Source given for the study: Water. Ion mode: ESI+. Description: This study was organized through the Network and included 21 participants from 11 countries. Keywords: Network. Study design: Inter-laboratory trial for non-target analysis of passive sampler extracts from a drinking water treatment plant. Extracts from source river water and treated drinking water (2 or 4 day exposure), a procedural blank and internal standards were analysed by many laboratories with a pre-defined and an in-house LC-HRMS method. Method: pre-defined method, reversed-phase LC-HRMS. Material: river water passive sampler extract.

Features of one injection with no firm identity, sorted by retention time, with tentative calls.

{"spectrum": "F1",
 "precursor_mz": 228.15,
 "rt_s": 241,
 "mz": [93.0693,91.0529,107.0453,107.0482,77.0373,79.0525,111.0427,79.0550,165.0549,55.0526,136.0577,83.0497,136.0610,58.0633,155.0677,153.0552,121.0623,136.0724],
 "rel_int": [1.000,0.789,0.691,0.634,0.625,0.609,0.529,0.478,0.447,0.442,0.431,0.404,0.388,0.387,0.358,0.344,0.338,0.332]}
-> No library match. No confident formula.

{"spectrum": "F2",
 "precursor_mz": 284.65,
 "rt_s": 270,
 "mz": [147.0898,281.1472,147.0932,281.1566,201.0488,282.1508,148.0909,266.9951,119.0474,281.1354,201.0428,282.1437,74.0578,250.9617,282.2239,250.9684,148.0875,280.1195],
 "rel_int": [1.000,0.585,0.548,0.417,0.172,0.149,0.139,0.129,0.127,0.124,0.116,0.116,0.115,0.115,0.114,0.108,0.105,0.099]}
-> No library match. No confident formula.

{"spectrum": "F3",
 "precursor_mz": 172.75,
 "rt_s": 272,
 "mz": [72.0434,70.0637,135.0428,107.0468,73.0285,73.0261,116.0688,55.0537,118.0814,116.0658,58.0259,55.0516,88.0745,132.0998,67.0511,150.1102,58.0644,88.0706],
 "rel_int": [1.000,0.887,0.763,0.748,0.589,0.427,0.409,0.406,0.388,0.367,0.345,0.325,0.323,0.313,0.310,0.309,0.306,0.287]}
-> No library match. No confident formula.

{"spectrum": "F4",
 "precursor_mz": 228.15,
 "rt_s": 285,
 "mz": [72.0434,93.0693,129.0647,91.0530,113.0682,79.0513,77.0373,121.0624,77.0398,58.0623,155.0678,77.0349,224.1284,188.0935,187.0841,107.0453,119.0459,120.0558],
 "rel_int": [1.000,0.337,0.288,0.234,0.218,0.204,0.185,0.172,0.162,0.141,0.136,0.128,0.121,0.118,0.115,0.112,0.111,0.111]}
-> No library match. No confident formula. By mass alone: 120.0558 C6H6N3+.

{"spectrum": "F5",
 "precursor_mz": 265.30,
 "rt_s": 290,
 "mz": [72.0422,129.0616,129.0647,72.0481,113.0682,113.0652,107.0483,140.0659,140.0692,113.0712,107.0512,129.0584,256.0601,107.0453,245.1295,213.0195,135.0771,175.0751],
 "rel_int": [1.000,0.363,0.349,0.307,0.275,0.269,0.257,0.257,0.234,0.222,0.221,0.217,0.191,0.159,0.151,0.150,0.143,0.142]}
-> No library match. No confident formula.

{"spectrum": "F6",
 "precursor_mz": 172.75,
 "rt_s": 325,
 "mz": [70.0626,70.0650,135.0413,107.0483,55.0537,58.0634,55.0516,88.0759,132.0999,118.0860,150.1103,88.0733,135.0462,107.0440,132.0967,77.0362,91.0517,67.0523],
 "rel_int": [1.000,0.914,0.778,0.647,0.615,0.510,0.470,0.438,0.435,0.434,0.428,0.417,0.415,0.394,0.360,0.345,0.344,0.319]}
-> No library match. No confident formula.

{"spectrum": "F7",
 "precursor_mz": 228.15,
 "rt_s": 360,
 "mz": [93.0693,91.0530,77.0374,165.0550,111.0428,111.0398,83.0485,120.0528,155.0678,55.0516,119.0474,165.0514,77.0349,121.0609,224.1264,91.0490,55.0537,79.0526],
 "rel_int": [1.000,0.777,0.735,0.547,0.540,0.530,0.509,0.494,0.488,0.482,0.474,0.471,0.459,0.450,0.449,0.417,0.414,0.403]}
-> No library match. No confident formula.

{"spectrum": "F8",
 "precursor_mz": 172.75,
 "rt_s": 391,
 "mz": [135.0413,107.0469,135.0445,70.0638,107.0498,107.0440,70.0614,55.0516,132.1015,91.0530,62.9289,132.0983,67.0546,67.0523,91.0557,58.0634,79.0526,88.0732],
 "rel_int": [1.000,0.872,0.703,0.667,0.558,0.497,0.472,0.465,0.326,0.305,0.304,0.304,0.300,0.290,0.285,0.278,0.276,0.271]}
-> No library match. No confident formula.

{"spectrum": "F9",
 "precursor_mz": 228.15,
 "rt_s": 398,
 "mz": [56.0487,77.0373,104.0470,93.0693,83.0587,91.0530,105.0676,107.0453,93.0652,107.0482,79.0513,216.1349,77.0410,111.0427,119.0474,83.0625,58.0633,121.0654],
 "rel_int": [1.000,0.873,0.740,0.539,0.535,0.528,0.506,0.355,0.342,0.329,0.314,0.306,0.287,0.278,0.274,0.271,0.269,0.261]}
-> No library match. No confident formula.

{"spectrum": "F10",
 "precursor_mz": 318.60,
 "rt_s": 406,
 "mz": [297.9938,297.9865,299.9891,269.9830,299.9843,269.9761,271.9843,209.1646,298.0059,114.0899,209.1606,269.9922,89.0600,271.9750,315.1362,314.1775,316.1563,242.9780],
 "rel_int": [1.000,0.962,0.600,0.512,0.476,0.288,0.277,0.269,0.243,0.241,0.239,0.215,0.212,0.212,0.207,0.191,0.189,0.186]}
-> Likely inorganic or metal-containing ion. A better scan would help confirm this. Estimated probability 0.78.

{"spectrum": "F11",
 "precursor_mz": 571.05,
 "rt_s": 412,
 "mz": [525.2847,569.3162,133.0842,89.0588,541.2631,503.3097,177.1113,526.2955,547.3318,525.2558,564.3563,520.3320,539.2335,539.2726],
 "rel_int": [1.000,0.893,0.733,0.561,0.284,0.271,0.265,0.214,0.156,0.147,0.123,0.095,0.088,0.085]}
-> Likely inorganic or metal-containing ion. A better scan would help confirm this. Estimated probability 0.78.

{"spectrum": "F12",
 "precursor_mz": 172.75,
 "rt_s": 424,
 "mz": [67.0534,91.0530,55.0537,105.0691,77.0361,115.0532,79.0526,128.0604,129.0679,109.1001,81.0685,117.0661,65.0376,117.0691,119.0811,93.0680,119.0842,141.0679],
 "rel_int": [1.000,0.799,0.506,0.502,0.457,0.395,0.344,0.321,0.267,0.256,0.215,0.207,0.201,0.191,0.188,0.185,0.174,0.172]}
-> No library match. No confident formula.

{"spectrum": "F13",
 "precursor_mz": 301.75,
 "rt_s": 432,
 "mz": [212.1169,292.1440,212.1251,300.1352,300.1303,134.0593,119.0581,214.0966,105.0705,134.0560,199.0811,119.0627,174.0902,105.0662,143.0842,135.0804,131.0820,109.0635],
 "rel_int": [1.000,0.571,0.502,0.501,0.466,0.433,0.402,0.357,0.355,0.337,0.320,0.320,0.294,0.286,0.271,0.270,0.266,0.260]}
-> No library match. No confident formula.

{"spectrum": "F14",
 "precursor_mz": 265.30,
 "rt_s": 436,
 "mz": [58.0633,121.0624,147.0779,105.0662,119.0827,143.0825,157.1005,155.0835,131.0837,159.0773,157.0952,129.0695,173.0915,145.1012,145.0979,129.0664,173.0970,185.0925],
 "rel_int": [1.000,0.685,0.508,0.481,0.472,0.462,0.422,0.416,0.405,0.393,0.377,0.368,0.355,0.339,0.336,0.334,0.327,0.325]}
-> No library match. No confident formula.

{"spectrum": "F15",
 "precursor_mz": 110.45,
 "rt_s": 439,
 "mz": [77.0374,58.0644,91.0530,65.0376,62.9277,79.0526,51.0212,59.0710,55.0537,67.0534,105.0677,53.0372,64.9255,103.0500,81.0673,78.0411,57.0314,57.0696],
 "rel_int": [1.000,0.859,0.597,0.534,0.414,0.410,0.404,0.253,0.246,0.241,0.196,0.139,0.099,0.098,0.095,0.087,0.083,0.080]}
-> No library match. No confident formula.

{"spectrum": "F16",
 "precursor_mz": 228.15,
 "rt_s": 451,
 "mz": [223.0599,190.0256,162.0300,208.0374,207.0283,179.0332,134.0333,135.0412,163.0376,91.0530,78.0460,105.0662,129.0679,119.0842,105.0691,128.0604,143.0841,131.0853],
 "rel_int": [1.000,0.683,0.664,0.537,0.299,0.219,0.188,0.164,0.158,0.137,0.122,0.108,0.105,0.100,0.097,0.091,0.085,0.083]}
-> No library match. No confident formula. By mass alone: 131.0853 C10H11+.

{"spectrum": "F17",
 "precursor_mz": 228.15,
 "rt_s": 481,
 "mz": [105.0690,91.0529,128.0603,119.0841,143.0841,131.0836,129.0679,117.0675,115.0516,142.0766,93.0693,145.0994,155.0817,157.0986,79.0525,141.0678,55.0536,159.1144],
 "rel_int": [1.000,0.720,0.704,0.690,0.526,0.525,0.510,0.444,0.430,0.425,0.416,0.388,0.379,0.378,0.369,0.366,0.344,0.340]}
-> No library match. No confident formula.

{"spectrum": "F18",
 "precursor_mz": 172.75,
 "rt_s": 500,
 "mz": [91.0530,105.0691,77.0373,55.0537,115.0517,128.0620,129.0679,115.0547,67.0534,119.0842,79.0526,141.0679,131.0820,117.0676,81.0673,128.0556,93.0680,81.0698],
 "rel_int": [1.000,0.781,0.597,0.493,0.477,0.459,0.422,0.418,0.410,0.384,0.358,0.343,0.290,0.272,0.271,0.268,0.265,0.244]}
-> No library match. No confident formula.

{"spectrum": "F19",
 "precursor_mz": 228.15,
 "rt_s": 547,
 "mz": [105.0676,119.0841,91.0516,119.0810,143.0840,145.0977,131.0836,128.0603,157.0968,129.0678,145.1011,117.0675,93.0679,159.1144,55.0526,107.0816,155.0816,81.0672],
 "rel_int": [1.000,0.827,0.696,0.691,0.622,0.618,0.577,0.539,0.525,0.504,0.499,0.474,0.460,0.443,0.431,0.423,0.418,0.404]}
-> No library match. No confident formula. By mass alone: 145.1011 C11H13+, 107.0816 C3H11N2O2+.

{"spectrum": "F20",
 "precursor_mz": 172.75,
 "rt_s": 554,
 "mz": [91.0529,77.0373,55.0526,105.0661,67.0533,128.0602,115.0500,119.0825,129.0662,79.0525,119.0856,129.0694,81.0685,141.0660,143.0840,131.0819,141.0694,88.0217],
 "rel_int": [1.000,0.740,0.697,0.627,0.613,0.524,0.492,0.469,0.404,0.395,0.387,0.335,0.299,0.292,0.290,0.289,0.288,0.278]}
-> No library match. No confident formula.

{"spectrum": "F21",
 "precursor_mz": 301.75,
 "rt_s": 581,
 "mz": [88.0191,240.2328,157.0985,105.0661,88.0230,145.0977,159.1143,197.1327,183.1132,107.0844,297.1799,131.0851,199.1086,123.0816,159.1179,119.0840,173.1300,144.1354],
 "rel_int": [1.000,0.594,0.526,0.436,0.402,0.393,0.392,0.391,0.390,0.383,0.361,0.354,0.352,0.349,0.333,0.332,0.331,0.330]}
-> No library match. No confident formula.

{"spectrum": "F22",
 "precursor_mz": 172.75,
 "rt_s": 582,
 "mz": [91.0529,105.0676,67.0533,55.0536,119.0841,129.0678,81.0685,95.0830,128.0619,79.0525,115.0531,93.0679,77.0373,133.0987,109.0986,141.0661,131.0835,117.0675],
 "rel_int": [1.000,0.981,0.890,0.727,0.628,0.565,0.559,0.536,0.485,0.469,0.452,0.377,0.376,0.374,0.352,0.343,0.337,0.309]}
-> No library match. No confident formula.

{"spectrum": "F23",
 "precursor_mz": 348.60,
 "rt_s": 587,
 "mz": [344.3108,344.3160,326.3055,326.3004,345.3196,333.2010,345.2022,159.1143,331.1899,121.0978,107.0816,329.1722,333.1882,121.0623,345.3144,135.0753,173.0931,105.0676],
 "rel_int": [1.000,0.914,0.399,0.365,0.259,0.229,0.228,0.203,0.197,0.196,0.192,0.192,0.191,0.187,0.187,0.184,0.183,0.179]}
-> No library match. No confident formula. By mass alone: 107.0816 C3H11N2O2+.

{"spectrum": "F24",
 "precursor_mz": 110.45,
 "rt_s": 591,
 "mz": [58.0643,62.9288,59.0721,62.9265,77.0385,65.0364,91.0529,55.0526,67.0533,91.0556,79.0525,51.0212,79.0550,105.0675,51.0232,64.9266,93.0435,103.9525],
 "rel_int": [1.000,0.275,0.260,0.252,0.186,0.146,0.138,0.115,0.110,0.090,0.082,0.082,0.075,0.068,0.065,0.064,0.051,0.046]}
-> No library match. No confident formula.

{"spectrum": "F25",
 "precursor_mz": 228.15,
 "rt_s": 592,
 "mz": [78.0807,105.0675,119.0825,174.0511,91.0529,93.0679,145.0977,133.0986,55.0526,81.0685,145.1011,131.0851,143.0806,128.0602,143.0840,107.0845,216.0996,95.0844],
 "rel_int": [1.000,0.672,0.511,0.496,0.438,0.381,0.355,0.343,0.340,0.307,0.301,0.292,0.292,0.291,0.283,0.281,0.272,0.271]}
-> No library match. No confident formula. By mass alone: 145.1011 C11H13+.
